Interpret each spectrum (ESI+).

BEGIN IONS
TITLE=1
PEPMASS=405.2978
123.0784 82
151.0738 999 C9H11O2+
152.0763 101
191.1040 121 C12H15O2+
205.1189 38
END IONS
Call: [M+H]+ of C25H40O4; probably 11'-Carboxy-gamma-chromanol, Cc1c(O)cc2c(c1C)OC(C)(CCCC(C)CCCC(C)CCC(=O)O)CC2 or a near isomer. Likely class: Prenol lipids. Retention 8.0 min.
Possible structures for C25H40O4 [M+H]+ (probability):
  0.70 11'-Carboxy-gamma-chromanol, Cc1c(O)cc2c(c1C)OC(C)(CCCC(C)CCCC(C)CCC(=O)O)CC2
  0.30 something else

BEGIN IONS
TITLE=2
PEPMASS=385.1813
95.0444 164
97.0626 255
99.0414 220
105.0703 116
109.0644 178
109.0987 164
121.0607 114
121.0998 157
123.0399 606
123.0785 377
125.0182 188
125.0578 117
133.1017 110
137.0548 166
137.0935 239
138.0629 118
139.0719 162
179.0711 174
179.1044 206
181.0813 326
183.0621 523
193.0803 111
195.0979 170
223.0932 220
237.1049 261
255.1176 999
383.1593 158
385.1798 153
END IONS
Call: By mass alone: 121.0998 C9H13+, 109.0644 C7H9O+. Retention 9.8 min.

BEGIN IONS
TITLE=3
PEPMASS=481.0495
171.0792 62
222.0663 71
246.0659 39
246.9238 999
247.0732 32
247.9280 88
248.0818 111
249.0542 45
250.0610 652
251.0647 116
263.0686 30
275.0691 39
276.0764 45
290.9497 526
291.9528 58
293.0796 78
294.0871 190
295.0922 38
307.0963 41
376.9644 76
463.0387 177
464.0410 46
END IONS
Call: Ranked ion formulas (unconfirmed): C14H19N4O11P2+ (score 0.08, explains 100%). Retention 6.1 min.

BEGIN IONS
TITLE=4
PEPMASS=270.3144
95.0465 11
100.1126 8
102.1275 34 C6H16N+
109.0635 12
109.1009 18
113.0597 11
121.0997 14
123.0802 27
133.0979 8
137.0954 11
184.2045 26 C12H26N+ (C6H14 lost)
185.2078 10
186.2202 250 C12H28N+ (C6H12 lost)
187.2226 51
270.3147 999 precursor
END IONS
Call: Composition C18H40N+; not identified further. A better scan would help confirm this. Retention 6.7 min.

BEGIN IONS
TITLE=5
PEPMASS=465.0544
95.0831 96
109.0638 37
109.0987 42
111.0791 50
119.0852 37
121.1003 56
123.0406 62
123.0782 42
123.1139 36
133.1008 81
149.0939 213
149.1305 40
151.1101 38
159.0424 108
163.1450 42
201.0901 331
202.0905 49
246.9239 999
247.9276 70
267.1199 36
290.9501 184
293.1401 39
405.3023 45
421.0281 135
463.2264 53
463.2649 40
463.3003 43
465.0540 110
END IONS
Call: By mass alone: 133.1008 C10H13+, 121.1003 C9H13+. Retention 7.5 min.

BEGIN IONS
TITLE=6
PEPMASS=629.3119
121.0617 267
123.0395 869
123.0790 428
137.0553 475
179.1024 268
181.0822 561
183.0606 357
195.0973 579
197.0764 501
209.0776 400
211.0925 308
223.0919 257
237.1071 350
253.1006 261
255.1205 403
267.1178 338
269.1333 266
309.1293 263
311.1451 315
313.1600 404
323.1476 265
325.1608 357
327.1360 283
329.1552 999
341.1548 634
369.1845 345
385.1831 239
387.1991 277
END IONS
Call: Ranked ion formulas (unconfirmed): C29H50NaO13+ (score 0.13, explains 100%). Retention 9.5 min.

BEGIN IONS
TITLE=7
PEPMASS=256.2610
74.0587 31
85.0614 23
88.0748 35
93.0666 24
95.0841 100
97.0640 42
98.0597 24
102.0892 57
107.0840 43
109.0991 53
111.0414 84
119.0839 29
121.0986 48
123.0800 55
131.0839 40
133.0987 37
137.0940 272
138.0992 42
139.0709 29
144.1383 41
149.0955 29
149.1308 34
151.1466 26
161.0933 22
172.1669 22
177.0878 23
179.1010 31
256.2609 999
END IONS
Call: Tentative composition C16H34NO+. A better scan would help confirm this. Retention 8.2 min.

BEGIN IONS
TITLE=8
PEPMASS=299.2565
69.0710 142
71.0843 427 C5H11+
79.0520 157
81.0689 627 C6H9+
83.0835 203 C6H11+
91.0530 290 C7H7+
95.0837 752 C7H11+
97.0629 131 C6H9O+
97.0984 163
105.0688 228 C8H9+
107.0834 336 C8H11+
109.0635 117 C7H9O+
109.0983 707
113.0565 163
119.0852 292 C9H11+
121.0979 171
123.0790 302
123.1152 718 C9H15+
124.1225 137
125.0954 205 C8H13O+
133.0993 285 C10H13+
135.1144 144 C10H15+
137.0921 185
137.1316 198 C10H17+
141.1263 999 C9H17O+
147.1165 294 C11H15+
169.1583 201
245.2245 144 C18H29+ (3 H2O lost)
END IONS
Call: [M+H]+ of C18H34O3; best candidate, uncertain: 10-Oxooctadecanoic acid, CCCCCCCCC(=O)CCCCCCCCC(=O)O. Likely class: Fatty Acyls. Retention 7.8 min.
Possible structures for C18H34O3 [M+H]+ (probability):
  0.64 10-Oxooctadecanoic acid, CCCCCCCCC(=O)CCCCCCCCC(=O)O
  0.36 something else

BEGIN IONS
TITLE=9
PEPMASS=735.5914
97.0631 99 C6H9O+
123.0397 207
135.1146 99 C10H15+
137.0557 191
139.0729 119 C8H11O2+
149.1294 112
153.0879 129
163.1476 150 C12H19+
177.1611 152 C13H21+
181.0842 105
195.0997 116 C11H15O3+
197.0745 127
209.0778 105
245.2276 86
249.1820 100 C16H25O2+
255.1161 230 C20H15+
263.1989 106 C17H27O2+
267.1189 97 C14H19O5+
281.1384 95
311.1471 120
323.2737 256
329.1549 101
341.2822 199 C24H37O+
342.2852 108
349.2010 86
359.2925 999 C24H39O2+
360.2964 350
403.1924 143
END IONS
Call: Tentative composition C48H79O5+. Retention 7.4 min.
Possible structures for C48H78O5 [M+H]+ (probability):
  0.41 CC(CCC(=O)OC1CCC2(C)C(CCC3C2CCC2(C)C(C(C)CCC(=O)O)CCC32)C1)C1CCC2C3CCC4CC(O)CCC4(C)C3CCC12C
  0.59 something else

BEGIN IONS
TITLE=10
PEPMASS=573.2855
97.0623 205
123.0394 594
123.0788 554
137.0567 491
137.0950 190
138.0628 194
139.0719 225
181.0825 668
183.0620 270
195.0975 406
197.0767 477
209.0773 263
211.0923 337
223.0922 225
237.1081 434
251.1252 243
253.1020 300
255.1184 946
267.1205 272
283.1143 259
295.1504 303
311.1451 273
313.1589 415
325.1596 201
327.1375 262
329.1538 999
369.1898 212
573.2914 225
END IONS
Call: Ranked ion formulas (unconfirmed): C26H46NaO12+ (score 0.14, explains 100%). Retention 9.6 min.

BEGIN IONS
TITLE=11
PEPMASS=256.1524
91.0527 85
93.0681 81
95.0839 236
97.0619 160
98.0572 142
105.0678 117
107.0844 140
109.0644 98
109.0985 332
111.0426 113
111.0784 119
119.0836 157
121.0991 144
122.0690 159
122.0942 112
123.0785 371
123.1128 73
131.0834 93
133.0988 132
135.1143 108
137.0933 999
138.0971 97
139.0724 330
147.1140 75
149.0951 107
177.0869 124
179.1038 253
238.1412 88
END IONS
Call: Composition C13H22NO4+; not identified further. Much of the strong signal is not assigned to this ion. Retention 9.6 min.

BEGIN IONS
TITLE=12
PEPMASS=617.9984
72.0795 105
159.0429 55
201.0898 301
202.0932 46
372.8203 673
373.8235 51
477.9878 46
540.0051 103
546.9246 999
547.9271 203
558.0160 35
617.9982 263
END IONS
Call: Reads as inorganic or metal-containing ion. Retention 6.6 min.

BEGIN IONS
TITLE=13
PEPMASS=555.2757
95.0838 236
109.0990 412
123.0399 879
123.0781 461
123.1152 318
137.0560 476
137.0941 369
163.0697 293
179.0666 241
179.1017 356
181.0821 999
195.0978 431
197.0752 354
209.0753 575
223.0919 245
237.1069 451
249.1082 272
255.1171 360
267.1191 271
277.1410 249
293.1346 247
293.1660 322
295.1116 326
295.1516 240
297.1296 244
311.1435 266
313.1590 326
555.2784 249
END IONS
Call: By mass alone: 123.1152 C9H15+. Retention 10.0 min.

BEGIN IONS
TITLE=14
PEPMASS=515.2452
99.0414 264
107.0837 254 C8H11+
109.0630 284 C7H9O+
121.0985 299
123.0397 999
123.0775 812
137.0549 501
139.0720 342
177.0872 433 C7H9N6+
179.0654 266
181.0811 824
183.0616 401
195.0976 497 C7H11N6O+
197.0771 593
209.0771 581
223.0922 359 C8H11N6O2+
237.1076 424 C9H13N6O2+
251.1210 267
253.0996 265
255.1178 685
256.2607 420
267.1166 502
271.1146 367
283.2646 395
295.1483 340
325.1581 279
512.5052 334
513.2658 354
END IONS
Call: Tentative composition C21H35N6O9+. This spectrum alone may not be enough to confirm it. Retention 9.9 min.

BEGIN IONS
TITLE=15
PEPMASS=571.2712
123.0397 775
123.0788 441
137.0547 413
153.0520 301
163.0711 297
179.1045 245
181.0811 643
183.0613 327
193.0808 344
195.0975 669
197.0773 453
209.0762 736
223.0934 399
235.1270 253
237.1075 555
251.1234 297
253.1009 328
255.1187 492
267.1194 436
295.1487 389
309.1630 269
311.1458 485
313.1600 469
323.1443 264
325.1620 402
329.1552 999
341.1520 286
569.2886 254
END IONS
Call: Ranked ion formulas (unconfirmed): C26H44NaO12+ (score 0.14, explains 100%). Retention 9.6 min.

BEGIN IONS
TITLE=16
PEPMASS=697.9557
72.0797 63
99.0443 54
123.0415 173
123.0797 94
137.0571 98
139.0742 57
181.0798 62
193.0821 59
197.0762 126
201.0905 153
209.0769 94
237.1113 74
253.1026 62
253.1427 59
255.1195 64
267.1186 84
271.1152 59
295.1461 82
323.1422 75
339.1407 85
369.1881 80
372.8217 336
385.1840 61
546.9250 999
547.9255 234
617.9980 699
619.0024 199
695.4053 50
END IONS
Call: Losses from the precursor: SO3 to 617.9980. By mass alone: 99.0443 C5H7O2+, 72.0797 C4H10N+. Retention 7.2 min.

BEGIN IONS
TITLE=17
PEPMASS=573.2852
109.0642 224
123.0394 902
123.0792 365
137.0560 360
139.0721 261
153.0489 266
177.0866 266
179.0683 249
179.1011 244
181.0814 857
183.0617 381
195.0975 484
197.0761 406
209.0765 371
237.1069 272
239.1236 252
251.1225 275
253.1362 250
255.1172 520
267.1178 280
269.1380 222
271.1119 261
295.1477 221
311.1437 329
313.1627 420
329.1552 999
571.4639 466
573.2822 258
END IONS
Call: By mass alone: 109.0642 C7H9O+. Retention 9.6 min.

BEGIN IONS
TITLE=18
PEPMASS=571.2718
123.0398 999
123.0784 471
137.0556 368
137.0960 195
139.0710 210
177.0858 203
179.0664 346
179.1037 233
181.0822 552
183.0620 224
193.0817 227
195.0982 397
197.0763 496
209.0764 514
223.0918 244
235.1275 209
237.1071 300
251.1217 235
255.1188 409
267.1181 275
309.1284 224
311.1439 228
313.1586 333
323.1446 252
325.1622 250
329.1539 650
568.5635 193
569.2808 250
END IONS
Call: Ranked ion formulas (unconfirmed): C26H44NaO12+ (score 0.08, explains 96%). Retention 9.5 min.

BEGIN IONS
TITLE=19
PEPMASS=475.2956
121.0994 32
123.0398 68
123.0795 52
137.0549 39
137.0938 44 C9H13O+
139.0708 36
141.0869 30
149.0933 33
169.0847 36
179.0646 39
179.1058 30
191.0644 33
197.0760 61
209.0770 60
237.1084 37
251.0458 825
252.0505 111
255.1181 62
267.1187 41
307.1069 999 C16H20O4P+
308.1116 229
363.1710 694 C20H28O4P+
364.1736 177
419.2323 76 C24H36O4P+ (C4H8 lost)
473.3148 45
END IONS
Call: C28H44O4P+; most likely C28H43O4P as [M+H]+. No structure assigned. Likely class: Organic phosphoric acids and derivatives. Retention 8.3 min.
Possible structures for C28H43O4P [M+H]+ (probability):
  0.30 bis(2,4-ditert-butylphenyl) hydrogen phosphate, CC(C)(C)c1ccc(OP(=O)(O)Oc2ccc(C(C)(C)C)cc2C(C)(C)C)c(C(C)(C)C)c1
  0.07 bis(2,6-ditert-butylphenyl) hydrogen phosphate, CC(C)(C)c1cccc(C(C)(C)C)c1OP(=O)(O)Oc1c(C(C)(C)C)cccc1C(C)(C)C
  0.04 CC(C)(C)CC(C)(C)c1ccc(OP(=O)(O)Oc2ccc(C(C)(C)CC(C)(C)C)cc2)cc1
  0.03 bis(3,5-ditert-butylphenyl) hydrogen phosphate, CC(C)(C)c1cc(OP(=O)(O)Oc2cc(C(C)(C)C)cc(C(C)(C)C)c2)cc(C(C)(C)C)c1
  0.56 something else

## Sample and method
Species named by the depositors: Homo sapiens
Acquired on: maXis
Run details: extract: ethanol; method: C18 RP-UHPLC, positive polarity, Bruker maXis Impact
Study: CIAO C18-LC-MS/MS Positive Polarity
